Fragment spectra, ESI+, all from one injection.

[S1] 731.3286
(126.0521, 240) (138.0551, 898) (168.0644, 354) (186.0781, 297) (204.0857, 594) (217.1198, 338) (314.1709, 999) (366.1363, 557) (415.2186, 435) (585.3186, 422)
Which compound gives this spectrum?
Low-mass fragments fit 138.0551 C7H8NO2+. Eluted at 131 s.

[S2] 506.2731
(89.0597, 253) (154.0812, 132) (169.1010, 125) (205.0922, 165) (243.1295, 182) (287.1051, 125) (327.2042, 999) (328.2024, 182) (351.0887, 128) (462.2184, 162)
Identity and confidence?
Low-mass fragments fit 169.1010 C13H13+, 89.0597 C4H9O2+. Eluted at 133 s.

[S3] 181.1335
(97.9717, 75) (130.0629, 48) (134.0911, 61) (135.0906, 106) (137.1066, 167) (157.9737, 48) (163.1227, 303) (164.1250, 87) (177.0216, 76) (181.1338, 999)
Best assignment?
Ion C10H17N2O+, likely [M+H]+ of C10H16N2O; structure open. Eluted at 134 s.

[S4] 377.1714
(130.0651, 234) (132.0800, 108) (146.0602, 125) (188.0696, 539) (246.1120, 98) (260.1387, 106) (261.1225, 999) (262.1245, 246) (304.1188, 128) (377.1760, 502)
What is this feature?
Low-mass fragments fit 130.0651 C9H8N+. Eluted at 136 s.

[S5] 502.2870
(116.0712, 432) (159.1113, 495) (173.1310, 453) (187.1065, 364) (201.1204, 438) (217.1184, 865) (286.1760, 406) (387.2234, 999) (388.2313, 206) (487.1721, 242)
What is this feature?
Tentative composition C22H40N5O8+. Confidence 0.82. Eluted at 137 s.
Peak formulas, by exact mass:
  116.0712 = C5H10NO2+
  217.1184 = C9H17N2O4+
  286.1760 = C13H24N3O4+
  387.2234 = C17H31N4O6+

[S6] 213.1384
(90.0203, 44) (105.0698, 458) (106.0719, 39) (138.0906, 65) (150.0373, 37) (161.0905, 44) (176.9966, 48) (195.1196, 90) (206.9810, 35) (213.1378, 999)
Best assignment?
Ion C14H17N2+, likely [M+H]+ of C14H16N2; structure open. Confidence 0.76. Eluted at 153 s.
Peak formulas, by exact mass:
  105.0698 = C8H9+
  213.1378 = precursor
Structure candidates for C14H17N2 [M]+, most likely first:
  16% 4-methyl-1-[(2-methylphenyl)methyl]pyridin-1-ium-2-amine, Cc1cc[n+](Cc2ccccc2C)c(N)c1
  14% 4-methyl-1-[(3-methylphenyl)methyl]pyridin-1-ium-2-amine, Cc1cccc(C[n+]2ccc(C)cc2N)c1
  13% 3-methyl-1-[(3-methylphenyl)methyl]pyridin-1-ium-2-amine, Cc1cccc(C[n+]2cccc(C)c2N)c1
  11% 3-methyl-1-[(2-methylphenyl)methyl]pyridin-1-ium-2-amine, Cc1ccccc1C[n+]1cccc(C)c1N
  46% other

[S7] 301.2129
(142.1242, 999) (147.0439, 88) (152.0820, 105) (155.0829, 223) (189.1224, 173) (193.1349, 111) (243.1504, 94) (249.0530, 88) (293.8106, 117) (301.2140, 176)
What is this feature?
Tentative composition C15H29N2O4+. Much of the strong signal is not assigned to this ion. Eluted at 160 s.

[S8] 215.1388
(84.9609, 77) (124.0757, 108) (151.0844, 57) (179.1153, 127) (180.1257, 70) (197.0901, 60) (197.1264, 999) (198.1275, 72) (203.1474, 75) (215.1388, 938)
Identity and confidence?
Likely Dethiobiotin, CC1NC(=O)NC1CCCCCC(=O)O (C10H18N2O3, [M+H]+). Eluted at 160 s.

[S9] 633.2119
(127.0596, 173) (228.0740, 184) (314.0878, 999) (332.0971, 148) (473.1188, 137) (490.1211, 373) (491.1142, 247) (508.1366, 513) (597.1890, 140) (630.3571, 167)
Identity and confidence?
Losses from the precursor: 2 H2O to 597.1890. Eluted at 170 s.

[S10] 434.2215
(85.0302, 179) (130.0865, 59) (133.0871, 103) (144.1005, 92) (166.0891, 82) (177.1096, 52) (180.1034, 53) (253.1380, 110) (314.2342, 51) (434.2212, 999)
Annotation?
Low-mass fragments fit 130.0865 C6H12NO2+. Eluted at 217 s.

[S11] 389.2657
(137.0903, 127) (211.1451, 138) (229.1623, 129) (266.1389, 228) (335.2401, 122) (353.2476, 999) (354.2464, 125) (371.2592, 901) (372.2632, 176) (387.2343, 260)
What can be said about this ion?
No confident match or formula. Eluted at 223 s.

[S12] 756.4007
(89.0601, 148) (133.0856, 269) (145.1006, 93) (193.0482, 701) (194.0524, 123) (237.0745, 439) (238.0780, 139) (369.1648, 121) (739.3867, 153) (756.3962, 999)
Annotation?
Low-mass fragments fit 145.1006 C11H13+, 133.0856 C6H13O3+, 89.0601 C4H9O2+. Eluted at 224 s.

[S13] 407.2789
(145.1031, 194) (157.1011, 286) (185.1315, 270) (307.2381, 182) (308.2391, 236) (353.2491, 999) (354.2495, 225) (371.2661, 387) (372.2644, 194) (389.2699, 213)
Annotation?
Ion formula C24H39O5+; adduct and structure open. Eluted at 224 s.

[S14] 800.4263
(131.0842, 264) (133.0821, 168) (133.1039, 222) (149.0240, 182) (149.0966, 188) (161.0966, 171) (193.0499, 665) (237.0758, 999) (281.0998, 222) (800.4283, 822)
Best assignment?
Low-mass fragments fit 149.0966 C10H13O+. Eluted at 227 s.

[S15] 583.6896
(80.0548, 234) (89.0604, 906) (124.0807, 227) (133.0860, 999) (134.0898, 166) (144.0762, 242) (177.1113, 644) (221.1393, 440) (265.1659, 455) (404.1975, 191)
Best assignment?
Low-mass fragments fit 144.0762 C5H10N3O2+, 133.0860 C6H13O3+. Eluted at 233 s.

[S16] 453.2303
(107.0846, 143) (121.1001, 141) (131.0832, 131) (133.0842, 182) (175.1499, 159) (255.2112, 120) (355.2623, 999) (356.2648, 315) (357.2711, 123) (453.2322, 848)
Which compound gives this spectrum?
Tentative composition C24H37O6S+. Eluted at 237 s.

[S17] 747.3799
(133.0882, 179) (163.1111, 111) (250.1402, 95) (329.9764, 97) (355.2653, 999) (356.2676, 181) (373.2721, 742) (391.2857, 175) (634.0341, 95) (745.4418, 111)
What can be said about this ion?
Ion C36H59O16+, likely [M+H]+ of C36H58O16; structure open. Eluted at 238 s.

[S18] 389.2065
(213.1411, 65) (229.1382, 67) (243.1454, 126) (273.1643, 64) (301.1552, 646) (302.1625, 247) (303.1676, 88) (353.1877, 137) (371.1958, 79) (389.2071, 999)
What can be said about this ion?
Tentative composition C21H29N2O5+. Confidence 0.59. Eluted at 252 s.
Peak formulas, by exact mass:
  301.1552 = C17H21N2O3+ loss of C4H8O2
  302.1625 = C17H22N2O3+•
  371.1958 = C21H27N2O4+ loss of H2O
  389.2071 = precursor

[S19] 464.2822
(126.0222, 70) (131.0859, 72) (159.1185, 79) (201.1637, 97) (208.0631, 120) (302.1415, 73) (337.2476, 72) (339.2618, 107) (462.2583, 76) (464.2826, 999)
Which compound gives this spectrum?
[M+H-H2O]+ of C26H43NO5S; a weak lead is CC(CCC(=O)NCCS(=O)(=O)O)C1CCC2C3CC=C4CC(O)CCC4(C)C3CCC12C or something close to it. Eluted at 253 s.

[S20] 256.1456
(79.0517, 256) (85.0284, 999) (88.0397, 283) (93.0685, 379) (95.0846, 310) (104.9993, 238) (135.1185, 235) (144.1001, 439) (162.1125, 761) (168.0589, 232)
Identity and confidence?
No annotation. Eluted at 254 s.

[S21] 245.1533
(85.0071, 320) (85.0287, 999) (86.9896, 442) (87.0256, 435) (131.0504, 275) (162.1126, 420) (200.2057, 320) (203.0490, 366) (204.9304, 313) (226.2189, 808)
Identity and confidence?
Tentative composition C16H21O2+. Much of the strong signal is not assigned to this ion. Eluted at 255 s.

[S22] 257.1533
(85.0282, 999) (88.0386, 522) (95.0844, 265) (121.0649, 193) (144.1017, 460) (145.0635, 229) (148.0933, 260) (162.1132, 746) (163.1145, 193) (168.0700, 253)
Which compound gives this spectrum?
Low-mass fragments fit 121.0649 C8H9O+, 85.0282 C4H5O2+. Eluted at 258 s.

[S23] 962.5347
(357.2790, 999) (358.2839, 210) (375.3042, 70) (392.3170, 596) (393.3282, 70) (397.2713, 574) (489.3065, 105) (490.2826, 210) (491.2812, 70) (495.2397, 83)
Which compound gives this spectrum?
Tentative composition C48H84NO14S2+. This ion alone may not settle the call. Confidence 0.82. Eluted at 266 s.
Peak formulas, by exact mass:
  357.2790 = C24H37O2+
  375.3042 = C28H39+
  392.3170 = C24H42NO3+

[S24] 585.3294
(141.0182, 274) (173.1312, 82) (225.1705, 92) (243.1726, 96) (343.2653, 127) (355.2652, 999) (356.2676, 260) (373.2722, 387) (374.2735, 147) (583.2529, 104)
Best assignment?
Low-mass fragments fit 141.0182 C6H5O4+. Eluted at 268 s.

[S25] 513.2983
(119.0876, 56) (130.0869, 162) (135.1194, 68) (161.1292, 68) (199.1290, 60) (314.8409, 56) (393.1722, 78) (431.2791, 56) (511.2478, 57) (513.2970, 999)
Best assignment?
Unknown. Eluted at 274 s.

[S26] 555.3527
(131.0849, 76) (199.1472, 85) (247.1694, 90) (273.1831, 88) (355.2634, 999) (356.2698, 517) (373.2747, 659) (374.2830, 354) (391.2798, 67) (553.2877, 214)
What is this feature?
Ion C30H51O9+, likely [M+H]+ of C30H50O9; structure open. Eluted at 274 s.

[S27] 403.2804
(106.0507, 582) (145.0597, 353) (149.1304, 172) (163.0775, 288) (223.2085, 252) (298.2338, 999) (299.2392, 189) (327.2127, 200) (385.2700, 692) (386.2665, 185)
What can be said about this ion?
Tentative composition C20H39N2O6+. Confidence 0.50. Eluted at 319 s.
Peak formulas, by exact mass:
  106.0507 = C3H8NO3+
  145.0597 = C5H9N2O3+
  385.2700 = C20H37N2O5+ loss of H2O
Structure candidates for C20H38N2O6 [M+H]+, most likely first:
  11% CCCCCCCCCCCCC(O)CC(=O)NCC(=O)NC(CO)C(=O)O (in silico)
  89% other

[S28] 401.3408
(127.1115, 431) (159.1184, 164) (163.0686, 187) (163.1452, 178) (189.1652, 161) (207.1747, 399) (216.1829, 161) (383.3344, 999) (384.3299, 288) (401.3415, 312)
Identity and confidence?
Tentative composition C27H45O2+. Much of the strong signal is not assigned to this ion. Eluted at 321 s.

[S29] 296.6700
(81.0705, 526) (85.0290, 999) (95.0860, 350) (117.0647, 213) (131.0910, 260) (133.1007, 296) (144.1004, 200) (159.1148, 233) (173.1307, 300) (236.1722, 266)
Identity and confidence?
Low-mass fragments fit 95.0860 C7H11+, 81.0705 C6H9+. Eluted at 338 s.

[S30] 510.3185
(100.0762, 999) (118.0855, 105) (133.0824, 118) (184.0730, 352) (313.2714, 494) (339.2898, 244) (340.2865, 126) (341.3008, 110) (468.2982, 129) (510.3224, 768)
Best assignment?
Low-mass fragments fit 118.0855 C5H12NO2+, 100.0762 C5H10NO+. Eluted at 355 s.

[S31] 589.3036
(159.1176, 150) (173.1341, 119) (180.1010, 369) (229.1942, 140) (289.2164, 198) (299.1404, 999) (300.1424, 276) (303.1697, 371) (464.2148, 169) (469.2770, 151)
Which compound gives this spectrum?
Ion C33H41N4O6+, likely [M+H]+ of C33H40N4O6; structure open. Confidence 0.88. Eluted at 356 s.
Peak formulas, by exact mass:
  159.1176 = C12H15+
  180.1010 = C10H14NO2+
  229.1942 = C17H25+
  289.2164 = C19H29O2+
  299.1404 = C20H17N3+•
  303.1697 = C17H23N2O3+

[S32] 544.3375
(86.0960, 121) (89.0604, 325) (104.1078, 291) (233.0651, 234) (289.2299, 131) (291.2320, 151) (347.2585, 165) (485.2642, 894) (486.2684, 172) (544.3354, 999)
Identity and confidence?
Tentatively the lipid LPC 18:1 (C26H52NO7P, [M+Na]+). Confidence 0.55. Eluted at 360 s.
Peak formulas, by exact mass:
  86.0960 = C5H12N+
  104.1078 = C5H14NO+
  291.2320 = C19H31O2+
  485.2642 = C23H43NaO7P+ loss of C3H9N
  544.3354 = precursor

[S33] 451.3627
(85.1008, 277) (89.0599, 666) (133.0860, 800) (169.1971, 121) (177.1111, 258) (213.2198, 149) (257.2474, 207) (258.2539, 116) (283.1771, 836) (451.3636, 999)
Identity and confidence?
Ion formula C24H51O7+; adduct and structure open. Likely class: Organooxygen compounds. A better scan would help confirm this. Confidence 0.98. Eluted at 395 s.
Peak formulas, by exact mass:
  85.1008 = C6H13+
  257.2474 = C16H33O2+
  451.3636 = precursor

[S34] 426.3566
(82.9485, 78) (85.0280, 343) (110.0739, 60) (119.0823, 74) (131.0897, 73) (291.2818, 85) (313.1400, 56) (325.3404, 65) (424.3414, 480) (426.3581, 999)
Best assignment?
Low-mass fragments fit 85.0280 C4H5O2+. Ranked ion formulas (unconfirmed): C25H48NO4+ 0.22. Eluted at 400 s.

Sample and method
Organism or sample type: Homo sapiens
Instrument: maXis impact HD
Preparation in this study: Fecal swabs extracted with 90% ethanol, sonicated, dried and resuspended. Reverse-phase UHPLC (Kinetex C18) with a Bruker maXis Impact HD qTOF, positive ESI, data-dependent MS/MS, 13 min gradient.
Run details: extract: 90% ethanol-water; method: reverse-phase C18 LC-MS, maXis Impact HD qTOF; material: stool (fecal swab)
Title: American Gut Phase 1 - Metabolomics
Repository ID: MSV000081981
